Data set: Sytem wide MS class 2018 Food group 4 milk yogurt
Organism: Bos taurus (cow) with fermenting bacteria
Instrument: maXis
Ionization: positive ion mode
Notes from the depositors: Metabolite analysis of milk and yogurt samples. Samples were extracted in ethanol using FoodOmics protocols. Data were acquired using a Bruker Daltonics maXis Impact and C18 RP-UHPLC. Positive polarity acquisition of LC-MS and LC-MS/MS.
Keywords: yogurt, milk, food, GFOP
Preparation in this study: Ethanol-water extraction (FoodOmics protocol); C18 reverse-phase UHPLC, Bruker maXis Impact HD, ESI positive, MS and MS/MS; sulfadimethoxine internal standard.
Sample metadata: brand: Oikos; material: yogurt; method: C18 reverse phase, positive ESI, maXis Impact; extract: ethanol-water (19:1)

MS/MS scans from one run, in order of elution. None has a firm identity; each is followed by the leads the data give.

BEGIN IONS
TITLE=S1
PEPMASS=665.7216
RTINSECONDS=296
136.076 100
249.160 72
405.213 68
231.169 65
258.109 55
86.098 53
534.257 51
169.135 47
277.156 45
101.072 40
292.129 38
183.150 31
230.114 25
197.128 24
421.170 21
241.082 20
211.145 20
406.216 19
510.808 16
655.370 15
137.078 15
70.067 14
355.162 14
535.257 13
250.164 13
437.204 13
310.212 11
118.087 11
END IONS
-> Fragments with one fitting formula: 169.135 C9H17N2O+, 136.076 C8H10NO+. Often a marker: 136.076 (tyrosine immonium); isomers are possible.

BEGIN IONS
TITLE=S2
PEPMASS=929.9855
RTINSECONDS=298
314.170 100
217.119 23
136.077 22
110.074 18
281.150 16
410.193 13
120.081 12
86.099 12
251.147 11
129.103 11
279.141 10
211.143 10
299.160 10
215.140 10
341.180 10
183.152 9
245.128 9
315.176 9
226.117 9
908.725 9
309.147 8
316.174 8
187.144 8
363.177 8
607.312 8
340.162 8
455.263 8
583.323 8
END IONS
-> Fragments with one fitting formula: 129.103 C6H13N2O+, 120.081 C8H10N+.

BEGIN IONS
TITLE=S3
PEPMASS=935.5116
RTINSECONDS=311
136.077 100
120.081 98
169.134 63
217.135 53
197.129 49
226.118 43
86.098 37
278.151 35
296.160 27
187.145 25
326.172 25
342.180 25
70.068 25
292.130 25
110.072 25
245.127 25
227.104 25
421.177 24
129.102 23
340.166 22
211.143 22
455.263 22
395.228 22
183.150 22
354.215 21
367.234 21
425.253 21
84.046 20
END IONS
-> Fragments with one fitting formula: 169.134 C9H17N2O+, 120.081 C8H10N+, 110.072 C5H8N3+. Often a marker: 120.081 (phenylalanine immonium), 110.072 (histidine immonium); isomers are possible.

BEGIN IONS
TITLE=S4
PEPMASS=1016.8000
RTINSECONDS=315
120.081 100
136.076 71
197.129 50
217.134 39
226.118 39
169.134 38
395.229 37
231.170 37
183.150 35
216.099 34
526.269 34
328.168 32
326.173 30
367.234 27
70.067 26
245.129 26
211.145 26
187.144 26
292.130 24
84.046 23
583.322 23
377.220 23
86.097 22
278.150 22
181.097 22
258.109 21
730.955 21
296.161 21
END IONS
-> Fragments with one fitting formula: 169.134 C9H17N2O+, 136.076 C8H10NO+, 120.081 C8H10N+. Often a marker: 136.076 (tyrosine immonium), 120.081 (phenylalanine immonium); isomers are possible.

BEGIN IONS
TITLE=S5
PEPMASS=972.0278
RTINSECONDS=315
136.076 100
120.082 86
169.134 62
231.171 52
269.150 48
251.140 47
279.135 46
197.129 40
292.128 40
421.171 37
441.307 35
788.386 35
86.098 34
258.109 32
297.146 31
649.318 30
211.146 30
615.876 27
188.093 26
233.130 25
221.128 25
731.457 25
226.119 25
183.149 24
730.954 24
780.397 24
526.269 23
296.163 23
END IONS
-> Fragments with one fitting formula: 136.076 C8H10NO+, 120.082 C8H10N+. Often a marker: 136.076 (tyrosine immonium), 120.082 (phenylalanine immonium); isomers are possible.

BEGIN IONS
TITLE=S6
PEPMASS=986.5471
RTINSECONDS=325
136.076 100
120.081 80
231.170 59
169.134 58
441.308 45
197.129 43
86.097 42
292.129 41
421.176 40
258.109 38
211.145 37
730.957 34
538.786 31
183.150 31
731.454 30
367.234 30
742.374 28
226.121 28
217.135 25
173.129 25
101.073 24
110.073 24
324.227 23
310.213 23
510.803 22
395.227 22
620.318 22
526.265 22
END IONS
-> Fragments with one fitting formula: 173.129 C8H17N2O2+, 169.134 C9H17N2O+, 136.076 C8H10NO+, 120.081 C8H10N+. Often a marker: 136.076 (tyrosine immonium), 120.081 (phenylalanine immonium); isomers are possible.

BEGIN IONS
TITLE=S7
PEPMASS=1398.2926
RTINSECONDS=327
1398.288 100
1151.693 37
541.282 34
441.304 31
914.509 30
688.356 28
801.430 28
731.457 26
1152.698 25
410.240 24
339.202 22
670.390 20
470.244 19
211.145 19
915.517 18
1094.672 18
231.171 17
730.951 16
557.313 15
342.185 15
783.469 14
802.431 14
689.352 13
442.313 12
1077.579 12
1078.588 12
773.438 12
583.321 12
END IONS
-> Unassigned.

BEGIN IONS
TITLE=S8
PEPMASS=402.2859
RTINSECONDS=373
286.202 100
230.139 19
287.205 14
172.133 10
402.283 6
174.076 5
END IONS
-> Tentatively butyl 3-[bis(3-butoxy-3-oxopropyl)amino]propanoate, CCCCOC(=O)CCN(CCC(=O)OCCCC)CCC(=O)OCCCC (C21H39NO6, [M+H]+).
Candidates for C21H39NO6 [M+H]+, with the chance of each: butyl 3-[bis(3-butoxy-3-oxopropyl)amino]propanoate, CCCCOC(=O)CCN(CCC(=O)OCCCC)CCC(=O)OCCCC 54%; CC(C)COC(=O)CCN(CCC(=O)OCC(C)C)CCC(=O)OCC(C)C 9%; not listed 37%
Peak formulas, by exact mass: 172.133 C9H18NO2+; 174.076 C7H12NO4+; 230.139 C11H20NO4+; 286.202 C15H28NO4+; 402.283 C21H40NO6+ (precursor)

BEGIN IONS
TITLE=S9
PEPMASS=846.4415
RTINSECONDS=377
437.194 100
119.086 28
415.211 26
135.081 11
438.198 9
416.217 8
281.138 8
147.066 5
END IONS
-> Fragments with one fitting formula: 135.081 C9H11O+, 119.086 C9H11+.

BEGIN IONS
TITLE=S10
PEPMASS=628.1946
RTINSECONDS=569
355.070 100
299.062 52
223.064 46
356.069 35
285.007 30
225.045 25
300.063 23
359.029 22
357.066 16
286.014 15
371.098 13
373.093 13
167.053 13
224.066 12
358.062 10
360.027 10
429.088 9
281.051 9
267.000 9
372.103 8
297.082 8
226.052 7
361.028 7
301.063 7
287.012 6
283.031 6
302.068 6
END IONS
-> Reads as siloxane background ion.

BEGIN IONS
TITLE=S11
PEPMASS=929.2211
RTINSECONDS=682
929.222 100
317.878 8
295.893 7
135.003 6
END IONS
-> Reads as siloxane background ion. A better scan would help confirm this.
